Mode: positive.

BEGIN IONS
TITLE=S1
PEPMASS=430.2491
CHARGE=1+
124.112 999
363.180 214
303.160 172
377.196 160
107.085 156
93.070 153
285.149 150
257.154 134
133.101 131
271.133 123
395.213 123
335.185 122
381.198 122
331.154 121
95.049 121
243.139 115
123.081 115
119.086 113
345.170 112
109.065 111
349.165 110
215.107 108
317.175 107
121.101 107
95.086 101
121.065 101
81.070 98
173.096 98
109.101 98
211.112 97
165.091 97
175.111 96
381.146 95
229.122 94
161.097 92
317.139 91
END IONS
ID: Candidate ion formulas, none certain: C27H32N3O2+ (score 0.27, explains 62%). Mass differences fit H2O + NH3 to 395.213. Low-mass fragments fit 133.101 C10H13+, 124.112 C8H14N+, 123.081 C8H11O+, 121.101 C9H13+, 121.065 C8H9O+, 119.086 C9H11+, 109.101 C8H13+, 109.065 C7H9O+, 107.085 C8H11+, 95.086 C7H11+, 95.049 C6H7O+, 93.070 C7H9+, 81.070 C6H9+. Observed at 5.4 min.

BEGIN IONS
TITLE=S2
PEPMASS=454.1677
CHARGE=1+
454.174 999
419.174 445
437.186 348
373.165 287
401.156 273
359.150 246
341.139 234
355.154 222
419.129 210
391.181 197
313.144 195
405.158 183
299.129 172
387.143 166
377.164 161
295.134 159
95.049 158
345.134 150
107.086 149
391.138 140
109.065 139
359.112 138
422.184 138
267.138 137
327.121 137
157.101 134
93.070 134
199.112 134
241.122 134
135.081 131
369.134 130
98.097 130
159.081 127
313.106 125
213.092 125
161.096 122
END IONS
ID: Low-mass fragments fit 157.101 C12H13+, 135.081 C9H11O+, 109.065 C7H9O+, 107.086 C8H11+, 98.097 C6H12N+, 95.049 C6H7O+, 93.070 C7H9+. Observed at 4.0 min.

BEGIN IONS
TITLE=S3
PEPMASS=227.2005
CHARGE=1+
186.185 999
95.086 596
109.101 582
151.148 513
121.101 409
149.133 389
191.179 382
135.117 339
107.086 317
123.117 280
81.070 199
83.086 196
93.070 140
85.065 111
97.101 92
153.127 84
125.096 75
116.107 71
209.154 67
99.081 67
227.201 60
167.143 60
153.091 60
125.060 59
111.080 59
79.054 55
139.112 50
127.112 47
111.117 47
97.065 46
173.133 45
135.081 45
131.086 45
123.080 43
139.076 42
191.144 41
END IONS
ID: Ion C14H27O2+, likely [M+H]+ of C14H26O2; structure open. (p = 0.98). Observed at 5.7 min.
Assigned peaks: 227.201 precursor; 191.179 C14H23+; 167.143 C11H19O+; 153.127 C10H17O+; 151.148 C11H19+; 149.133 C11H17+; 139.112 C9H15O+; 127.112 C8H15O+; 125.096 C8H13O+; 123.117 C9H15+; 123.080 C8H11O+; 121.101 C9H13+; 111.117 C8H15+; 111.080 C7H11O+; 109.101 C8H13+; 107.086 C8H11+; 99.081 C6H11O+; 97.101 C7H13+; 97.065 C6H9O+; 95.086 C7H11+; 93.070 C7H9+; 85.065 C5H9O+; 83.086 C6H11+; 81.070 C6H9+; 79.054 C6H7+

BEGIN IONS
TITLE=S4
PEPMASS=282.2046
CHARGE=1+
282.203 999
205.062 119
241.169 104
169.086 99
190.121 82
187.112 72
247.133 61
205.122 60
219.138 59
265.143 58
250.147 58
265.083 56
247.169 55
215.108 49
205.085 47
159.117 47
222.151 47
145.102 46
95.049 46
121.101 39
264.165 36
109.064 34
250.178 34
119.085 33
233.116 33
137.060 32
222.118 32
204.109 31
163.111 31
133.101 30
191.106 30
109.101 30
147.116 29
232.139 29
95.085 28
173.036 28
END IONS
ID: Mass differences fit CH4O to 250.178. Low-mass fragments fit 147.116 C11H15+, 133.101 C10H13+, 121.101 C9H13+, 119.085 C9H11+, 109.101 C8H13+, 109.064 C7H9O+, 95.085 C7H11+, 95.049 C6H7O+. Observed at 5.3 min.

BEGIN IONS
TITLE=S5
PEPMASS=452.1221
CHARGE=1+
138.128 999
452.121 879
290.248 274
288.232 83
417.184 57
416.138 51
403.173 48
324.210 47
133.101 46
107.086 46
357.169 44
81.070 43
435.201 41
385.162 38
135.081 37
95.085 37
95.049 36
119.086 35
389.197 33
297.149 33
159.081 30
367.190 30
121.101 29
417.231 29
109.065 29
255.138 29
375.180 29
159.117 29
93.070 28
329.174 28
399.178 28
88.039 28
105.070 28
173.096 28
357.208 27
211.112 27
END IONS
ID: Candidate ion formulas, none certain: C20H23ClN3O7+ (score 0.14, explains 60%). Low-mass fragments fit 138.128 C9H16N+. Observed at 5.3 min.

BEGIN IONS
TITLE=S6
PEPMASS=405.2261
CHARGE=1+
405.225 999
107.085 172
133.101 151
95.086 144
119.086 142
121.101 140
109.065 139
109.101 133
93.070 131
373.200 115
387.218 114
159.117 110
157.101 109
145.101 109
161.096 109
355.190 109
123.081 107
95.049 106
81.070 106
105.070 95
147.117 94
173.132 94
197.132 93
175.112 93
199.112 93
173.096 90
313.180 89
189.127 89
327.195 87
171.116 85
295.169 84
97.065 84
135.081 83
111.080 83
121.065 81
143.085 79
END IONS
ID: Ion C23H33O6+, likely [M+H]+ of C23H32O6; structure open. (p = 0.85). Observed at 5.7 min.
Assigned peaks: 405.225 precursor; 387.218 C23H31O5+; 373.200 C22H29O5+; 355.190 C22H27O4+; 327.195 C21H27O3+; 313.180 C20H25O3+; 295.169 C20H23O2+; 199.112 C14H15O+; 197.132 C15H17+; 189.127 C13H17O+; 175.112 C12H15O+; 173.132 C13H17+; 173.096 C12H13O+; 171.116 C13H15+; 161.096 C11H13O+; 159.117 C12H15+; 157.101 C12H13+; 147.117 C11H15+; 145.101 C11H13+; 143.085 C11H11+; 135.081 C9H11O+; 133.101 C10H13+; 123.081 C8H11O+; 121.101 C9H13+; 121.065 C8H9O+; 119.086 C9H11+; 111.080 C7H11O+; 109.101 C8H13+; 109.065 C7H9O+; 107.085 C8H11+; 105.070 C8H9+; 97.065 C6H9O+; 95.086 C7H11+; 95.049 C6H7O+; 93.070 C7H9+; 81.070 C6H9+

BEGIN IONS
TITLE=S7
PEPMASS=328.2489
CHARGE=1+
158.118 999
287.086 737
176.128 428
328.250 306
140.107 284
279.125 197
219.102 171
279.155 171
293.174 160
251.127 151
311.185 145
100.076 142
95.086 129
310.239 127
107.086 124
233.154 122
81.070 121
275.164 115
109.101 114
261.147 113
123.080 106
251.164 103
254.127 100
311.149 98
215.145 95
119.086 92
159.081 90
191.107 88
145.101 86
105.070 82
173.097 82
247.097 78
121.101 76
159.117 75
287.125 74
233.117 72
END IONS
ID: Ion C18H34NO4+, likely [M+H]+ of C18H33NO4; structure open. (p = 0.71). Observed at 5.4 min.
Ranked candidates for C18H33NO4 [M+H]+: CC(C)CC1NC(=O)CCCCCCCC(C)OC(=O)CC1O: 13%; something else: 87%
Assigned peaks: 328.250 precursor; 251.164 C15H23O3+; 233.154 C15H21O2+; 176.128 C8H18NO3+; 173.097 C12H13O+; 159.117 C12H15+; 159.081 C11H11O+; 158.118 C8H16NO2+; 145.101 C11H13+; 140.107 C8H14NO+; 123.080 C8H11O+; 121.101 C9H13+; 119.086 C9H11+; 109.101 C8H13+; 107.086 C8H11+; 105.070 C8H9+; 100.076 C5H10NO+; 95.086 C7H11+; 81.070 C6H9+

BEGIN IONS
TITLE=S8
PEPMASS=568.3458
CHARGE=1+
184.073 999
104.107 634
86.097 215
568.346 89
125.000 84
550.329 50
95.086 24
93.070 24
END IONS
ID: Candidate ion formulas, none certain: C28H51NNaO9+ (score 0.20, explains 95%); C34H50NO4S+ (score 0.15, explains 89%). Low-mass fragments fit 104.107 C5H14NO+, 86.097 C5H12N+. Commonly read as 104.107 (choline), though other structures fit. Observed at 5.7 min.

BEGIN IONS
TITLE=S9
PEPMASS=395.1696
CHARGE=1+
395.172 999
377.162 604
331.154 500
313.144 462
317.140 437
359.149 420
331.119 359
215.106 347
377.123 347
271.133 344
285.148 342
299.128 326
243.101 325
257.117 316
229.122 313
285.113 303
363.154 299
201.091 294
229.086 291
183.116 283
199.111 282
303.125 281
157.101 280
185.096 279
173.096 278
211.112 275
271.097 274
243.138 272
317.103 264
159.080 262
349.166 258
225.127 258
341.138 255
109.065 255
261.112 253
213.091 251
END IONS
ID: Ion C20H27O8+, likely [M+H]+ of C20H26O8; structure open. (p = 0.94). Observed at 3.6 min.
Assigned peaks: 395.172 precursor; 359.149 C20H23O6+; 341.138 C20H21O5+; 331.154 C19H23O5+; 317.103 C17H17O6+; 313.144 C19H21O4+; 299.128 C18H19O4+; 285.148 C18H21O3+; 285.113 C17H17O4+; 271.133 C17H19O3+; 261.112 C15H17O4+; 257.117 C16H17O3+; 243.138 C16H19O2+; 243.101 C15H15O3+; 229.122 C15H17O2+; 229.086 C14H13O3+; 225.127 C16H17O+; 215.106 C14H15O2+; 213.091 C14H13O2+; 211.112 C15H15O+; 201.091 C13H13O2+; 199.111 C14H15O+; 185.096 C13H13O+; 183.116 C14H15+; 173.096 C12H13O+; 159.080 C11H11O+; 157.101 C12H13+; 109.065 C7H9O+

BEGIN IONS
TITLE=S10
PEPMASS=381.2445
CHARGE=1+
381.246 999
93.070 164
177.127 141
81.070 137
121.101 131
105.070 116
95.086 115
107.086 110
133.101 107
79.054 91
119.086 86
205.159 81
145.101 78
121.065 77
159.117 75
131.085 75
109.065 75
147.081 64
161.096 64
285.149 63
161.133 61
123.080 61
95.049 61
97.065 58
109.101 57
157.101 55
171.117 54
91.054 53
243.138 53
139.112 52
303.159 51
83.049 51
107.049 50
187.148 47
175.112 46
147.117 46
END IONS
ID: Low-mass fragments fit 171.117 C13H15+, 161.133 C12H17+, 159.117 C12H15+, 157.101 C12H13+, 147.117 C11H15+, 145.101 C11H13+, 139.112 C9H15O+, 133.101 C10H13+, 131.085 C10H11+, 123.080 C8H11O+, 121.101 C9H13+, 121.065 C8H9O+, 119.086 C9H11+, 109.101 C8H13+, 109.065 C7H9O+, 107.086 C8H11+, 107.049 C7H7O+, 105.070 C8H9+, 97.065 C6H9O+, 95.086 C7H11+, 95.049 C6H7O+, 93.070 C7H9+, 91.054 C7H7+, 83.049 C5H7O+, 81.070 C6H9+, 79.054 C6H7+. Commonly read as 91.054 (benzyl or tropylium), though other structures fit. Observed at 5.3 min.

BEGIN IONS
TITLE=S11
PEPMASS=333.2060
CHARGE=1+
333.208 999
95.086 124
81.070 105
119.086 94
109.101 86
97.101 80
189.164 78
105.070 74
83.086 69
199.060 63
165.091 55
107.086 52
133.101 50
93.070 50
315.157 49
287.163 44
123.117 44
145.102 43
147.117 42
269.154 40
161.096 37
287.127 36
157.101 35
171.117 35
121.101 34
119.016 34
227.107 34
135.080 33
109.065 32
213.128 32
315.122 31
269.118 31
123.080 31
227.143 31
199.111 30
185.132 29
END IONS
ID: Candidate ion formulas, none certain: C20H29O4+ (score 0.63, explains 86%). Assuming C20H29O4+: fragment formulas: 269.154 C18H21O2+, 227.143 C16H19O+, 213.128 C15H17O+, 199.111 C14H15O+, 189.164 C14H21+, 185.132 C14H17+, 171.117 C13H15+, 165.091 C10H13O2+, 161.096 C11H13O+, 157.101 C12H13+, 147.117 C11H15+, 145.102 C11H13+, 135.080 C9H11O+, 133.101 C10H13+, 123.117 C9H15+, 123.080 C8H11O+, 121.101 C9H13+, 119.086 C9H11+, 109.101 C8H13+, 109.065 C7H9O+, 107.086 C8H11+, 105.070 C8H9+, 97.101 C7H13+, 95.086 C7H11+, 93.070 C7H9+, 83.086 C6H11+, 81.070 C6H9+. Observed at 4.0 min.

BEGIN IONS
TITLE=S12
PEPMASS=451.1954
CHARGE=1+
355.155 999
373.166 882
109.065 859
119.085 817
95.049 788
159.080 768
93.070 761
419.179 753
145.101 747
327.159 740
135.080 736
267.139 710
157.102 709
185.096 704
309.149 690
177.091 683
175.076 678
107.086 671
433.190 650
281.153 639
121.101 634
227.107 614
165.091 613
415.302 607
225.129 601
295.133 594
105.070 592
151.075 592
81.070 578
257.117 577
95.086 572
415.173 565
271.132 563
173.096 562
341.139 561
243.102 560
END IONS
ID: Ion formula probably C23H31O9+. (p = 0.80). Observed at 4.3 min.
Assigned peaks: 355.155 C21H23O5+; 341.139 C20H21O5+; 327.159 C20H23O4+; 309.149 C20H21O3+; 281.153 C19H21O2+; 271.132 C17H19O3+; 267.139 C18H19O2+; 257.117 C16H17O3+; 243.102 C15H15O3+; 227.107 C15H15O2+; 185.096 C13H13O+; 177.091 C11H13O2+; 175.076 C11H11O2+; 173.096 C12H13O+; 165.091 C10H13O2+; 159.080 C11H11O+; 157.102 C12H13+; 151.075 C9H11O2+; 145.101 C11H13+; 135.080 C9H11O+; 121.101 C9H13+; 119.085 C9H11+; 109.065 C7H9O+; 107.086 C8H11+; 105.070 C8H9+; 95.086 C7H11+; 95.049 C6H7O+; 93.070 C7H9+; 81.070 C6H9+

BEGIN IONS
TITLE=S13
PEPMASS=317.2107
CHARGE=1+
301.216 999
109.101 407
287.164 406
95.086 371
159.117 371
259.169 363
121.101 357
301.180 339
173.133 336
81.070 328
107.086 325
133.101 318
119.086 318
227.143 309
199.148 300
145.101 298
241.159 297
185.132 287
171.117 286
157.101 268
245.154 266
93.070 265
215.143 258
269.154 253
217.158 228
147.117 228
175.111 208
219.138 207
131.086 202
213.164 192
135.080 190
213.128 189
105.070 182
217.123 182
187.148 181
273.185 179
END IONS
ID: Ion formula C20H29O3+; adduct and structure open. (p = 0.98). Observed at 5.8 min.
Assigned peaks: 301.180 C19H25O3+; 287.164 C18H23O3+; 273.185 C18H25O2+; 269.154 C18H21O2+; 259.169 C17H23O2+; 245.154 C16H21O2+; 241.159 C17H21O+; 227.143 C16H19O+; 219.138 C14H19O2+; 217.158 C15H21O+; 217.123 C14H17O2+; 215.143 C15H19O+; 213.164 C16H21+; 213.128 C15H17O+; 199.148 C15H19+; 187.148 C14H19+; 185.132 C14H17+; 175.111 C12H15O+; 173.133 C13H17+; 171.117 C13H15+; 159.117 C12H15+; 157.101 C12H13+; 147.117 C11H15+; 145.101 C11H13+; 135.080 C9H11O+; 133.101 C10H13+; 131.086 C10H11+; 121.101 C9H13+; 119.086 C9H11+; 109.101 C8H13+; 107.086 C8H11+; 105.070 C8H9+; 95.086 C7H11+; 93.070 C7H9+; 81.070 C6H9+

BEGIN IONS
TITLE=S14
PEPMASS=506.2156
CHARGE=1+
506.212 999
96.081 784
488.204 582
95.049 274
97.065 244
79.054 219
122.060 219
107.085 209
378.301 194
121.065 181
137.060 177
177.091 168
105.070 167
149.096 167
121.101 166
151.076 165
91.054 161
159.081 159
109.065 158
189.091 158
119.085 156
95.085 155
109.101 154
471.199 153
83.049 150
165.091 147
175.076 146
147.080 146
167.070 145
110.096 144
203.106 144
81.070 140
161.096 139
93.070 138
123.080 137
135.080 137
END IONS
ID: Candidate ion formulas, none certain: C22H37NO10P+ (score 0.57, explains 95%); C27H33NNaO7+ (score 0.33, explains 95%). Assuming C22H37NO10P+: fragment formulas: 488.204 C22H35NO9P+, 203.106 C13H15O2+, 189.091 C12H13O2+, 177.091 C11H13O2+, 175.076 C11H11O2+, 167.070 C9H11O3+, 165.091 C10H13O2+, 161.096 C11H13O+, 159.081 C11H11O+, 151.076 C9H11O2+, 149.096 C10H13O+, 147.080 C10H11O+, 137.060 C8H9O2+, 135.080 C9H11O+, 123.080 C8H11O+, 122.060 C7H8NO+, 121.101 C9H13+, 121.065 C8H9O+, 119.085 C9H11+, 110.096 C7H12N+, 109.101 C8H13+, 109.065 C7H9O+, 107.085 C8H11+, 105.070 C8H9+, 97.065 C6H9O+, 96.081 C6H10N+, 95.085 C7H11+, 95.049 C6H7O+, 93.070 C7H9+, 91.054 C7H7+, 83.049 C5H7O+, 81.070 C6H9+, 79.054 C6H7+. Observed at 4.4 min.

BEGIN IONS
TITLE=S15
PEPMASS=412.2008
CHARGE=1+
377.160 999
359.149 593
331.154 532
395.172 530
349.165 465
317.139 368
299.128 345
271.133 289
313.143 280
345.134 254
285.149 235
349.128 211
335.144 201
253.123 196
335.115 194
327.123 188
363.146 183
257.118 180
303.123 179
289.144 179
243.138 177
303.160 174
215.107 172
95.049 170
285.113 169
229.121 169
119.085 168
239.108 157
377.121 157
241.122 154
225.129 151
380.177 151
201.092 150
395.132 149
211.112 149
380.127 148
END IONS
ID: Low-mass fragments fit 119.085 C9H11+, 95.049 C6H7O+. Observed at 4.0 min.

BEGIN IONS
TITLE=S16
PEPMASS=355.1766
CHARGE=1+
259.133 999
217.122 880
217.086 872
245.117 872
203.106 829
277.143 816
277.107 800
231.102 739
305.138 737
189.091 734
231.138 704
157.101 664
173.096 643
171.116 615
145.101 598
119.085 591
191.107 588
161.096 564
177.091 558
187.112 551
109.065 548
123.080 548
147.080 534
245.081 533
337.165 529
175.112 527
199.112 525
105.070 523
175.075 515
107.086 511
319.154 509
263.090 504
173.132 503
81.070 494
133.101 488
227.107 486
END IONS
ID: Ion formula probably C18H27O7+. This ion alone may not settle the call. (p = 0.57). Observed at 4.4 min.
Assigned peaks: 337.165 C18H25O6+; 319.154 C18H23O5+; 305.138 C17H21O5+; 277.143 C16H21O4+; 277.107 C15H17O5+; 259.133 C16H19O3+; 245.117 C15H17O3+; 231.138 C15H19O2+; 227.107 C15H15O2+; 217.122 C14H17O2+; 203.106 C13H15O2+; 191.107 C12H15O2+; 189.091 C12H13O2+; 187.112 C13H15O+; 177.091 C11H13O2+; 175.112 C12H15O+; 175.075 C11H11O2+; 173.132 C13H17+; 173.096 C12H13O+; 171.116 C13H15+; 161.096 C11H13O+; 157.101 C12H13+; 147.080 C10H11O+; 145.101 C11H13+; 133.101 C10H13+; 123.080 C8H11O+; 119.085 C9H11+; 109.065 C7H9O+; 107.086 C8H11+; 105.070 C8H9+; 81.070 C6H9+

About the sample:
Source given for the study: environmental samples
Acquired on: Q Exactive
Extract: solid phase extraction (PPL), methanol
Method: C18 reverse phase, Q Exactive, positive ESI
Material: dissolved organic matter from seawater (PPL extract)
Title: Lab ETNP 2017 and 2018
